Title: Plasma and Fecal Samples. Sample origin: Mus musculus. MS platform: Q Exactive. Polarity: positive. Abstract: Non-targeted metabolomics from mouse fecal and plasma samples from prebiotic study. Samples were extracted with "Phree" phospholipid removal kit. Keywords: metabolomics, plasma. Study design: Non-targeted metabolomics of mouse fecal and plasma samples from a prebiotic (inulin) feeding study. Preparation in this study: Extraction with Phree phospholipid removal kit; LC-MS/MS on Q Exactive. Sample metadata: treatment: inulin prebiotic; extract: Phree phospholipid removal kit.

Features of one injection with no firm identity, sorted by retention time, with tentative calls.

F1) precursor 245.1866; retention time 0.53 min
{"peak_list": [[84.0814,999,"C5H10N+"],[86.0607,96,"C4H8NO+"],[86.0971,418,"C5H12N+"],[98.0606,127,"C5H8NO+"],[116.0710,141,"C5H10NO2+"],[130.0865,781,"C6H12NO2+"],[132.0658,827,"C5H10NO3+"],[140.0707,114],[157.0973,77,"C7H13N2O2+ loss of C5H12O"],[158.0814,118,"C7H12NO3+ loss of C5H13N"],[181.0973,169],[182.1541,241,"C11H20NO+ loss of CH5NO2"],[186.0763,70],[245.1862,411,"precursor"]]}
Result: Likely formula C12H24N2O3 ([M+H]+, ion C12H25N2O3+).

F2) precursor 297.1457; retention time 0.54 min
{"peak_list": [[84.0815,316,"C5H10N+"],[88.0222,107],[108.0449,62,"C6H6NO+"],[122.0716,287],[126.0553,137,"C6H8NO2+"],[126.0917,127,"C7H12NO+"],[130.0866,225,"C6H12NO2+"],[134.0273,206],[136.0759,106,"C8H10NO+"],[152.0684,67],[197.0901,134],[237.1235,131,"C12H17N2O3+ loss of C2H4O2"],[279.1342,199,"C14H19N2O4+ loss of H2O"],[297.1448,999,"precursor"]]}
Result: Best ion formula, uncertain: C14H21N2O5+. This scan alone may not settle the call.

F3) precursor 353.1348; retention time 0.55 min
{"peak_list": [[160.0759,999,"C10H10NO+"],[177.1024,115,"C10H13N2O+"],[336.1080,275,"C16H18NO7+ loss of NH3"],[353.1346,79,"precursor"]]}
Result: Tentatively Serotonin glucuronide, NCCc1c[nH]c2ccc(OC3OC(C(=O)O)C(O)C(O)C3O)cc12 or a related isomer (C16H20N2O7, [M+H]+).
Chance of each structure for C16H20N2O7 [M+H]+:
  Serotonin glucuronide, NCCc1c[nH]c2ccc(OC3OC(C(=O)O)C(O)C(O)C3O)cc12 (22%)
  none of these (78%)

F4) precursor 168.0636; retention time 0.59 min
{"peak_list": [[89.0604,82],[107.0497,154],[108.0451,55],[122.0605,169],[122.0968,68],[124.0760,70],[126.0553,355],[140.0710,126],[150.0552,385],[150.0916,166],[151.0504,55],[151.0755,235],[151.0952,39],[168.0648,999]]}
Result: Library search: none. No confident formula. Low-mass fragments fit 126.0553 C6H8NO2+, 89.0604 C4H9O2+. Often a marker: 89.0604 (polyethylene glycol unit); isomers are possible.

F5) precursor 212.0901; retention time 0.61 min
{"peak_list": [[87.0447,80,"C4H7O2+"],[101.0603,120,"C5H9O2+"],[112.0398,208,"C5H6NO2+"],[126.0553,166,"C6H8NO2+ loss of C2H7NaO2"],[134.0603,49,"C8H8NO+ loss of H7NaO3"],[152.0709,90,"C8H10NO2+ loss of H5NaO2"],[166.0855,140],[166.0981,62],[176.0708,107],[189.0072,61],[194.0802,537,"C8H13NNaO3+ loss of H2O"],[194.1160,52],[195.0772,122],[212.0899,999,"precursor"]]}
Result: Likely formula C8H15NO4 ([M+Na]+, ion C8H15NNaO4+). This ion alone may not settle the call.

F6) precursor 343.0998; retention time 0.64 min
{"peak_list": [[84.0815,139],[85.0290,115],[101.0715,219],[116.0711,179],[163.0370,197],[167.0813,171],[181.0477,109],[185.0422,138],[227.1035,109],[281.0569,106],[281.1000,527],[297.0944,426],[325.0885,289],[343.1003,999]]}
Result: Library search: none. Formula candidates: C11H15N6O7+ (score 0.34, explains 84%); C11H23N2O6S2+ (score 0.09, explains 88%). Precursor loses CH2O2 to 297.0944, C6H10O5 to 181.0477, C6H12O6 to 163.0370. Low-mass fragments fit 116.0711 C5H10NO2+, 101.0715 C4H9N2O+, 85.0290 C4H5O2+, 84.0815 C5H10N+. Often a marker: 84.0815 (lysine or pipecolate immonium); isomers are possible.

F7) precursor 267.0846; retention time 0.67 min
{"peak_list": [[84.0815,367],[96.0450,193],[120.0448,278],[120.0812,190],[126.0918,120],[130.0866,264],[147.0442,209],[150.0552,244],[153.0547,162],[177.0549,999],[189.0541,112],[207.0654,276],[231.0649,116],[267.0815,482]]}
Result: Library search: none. No confident formula. Precursor loses 2 H2O to 231.0649. Low-mass fragments fit 130.0866 C6H12NO2+, 120.0812 C8H10N+, 96.0450 C5H6NO+, 84.0815 C5H10N+. Often a marker: 120.0812 (phenylalanine immonium), 84.0815 (lysine or pipecolate immonium); isomers are possible.

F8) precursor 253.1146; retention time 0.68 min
{"peak_list": [[85.0291,113,"C4H5O2+"],[112.0874,57],[118.0656,88,"C8H8N+"],[120.0812,86,"C8H10N+"],[136.0759,47,"C8H10NO+"],[137.0461,837],[153.1024,67,"C8H13N2O+"],[161.0711,176,"C9H9N2O+ loss of CH9NaO3"],[165.1001,316,"C7H14N2NaO+ loss of C3H4O3"],[166.0842,81,"C7H13NNaO2+ loss of C3H5NO2"],[172.0396,130],[207.0767,205],[235.1060,49,"C10H16N2NaO3+ loss of H2O"],[253.1167,999,"precursor"]]}
Result: [M+Na]+ of C10H18N2O4; best candidate, uncertain: N,N'-Diacetyl-lysine, CC(=O)NCCCCC(NC(C)=O)C(=O)O. This scan alone may not settle the call.
Chance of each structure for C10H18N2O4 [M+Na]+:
  N,N'-Diacetyl-lysine, CC(=O)NCCCCC(NC(C)=O)C(=O)O (52%)
  none of these (48%)
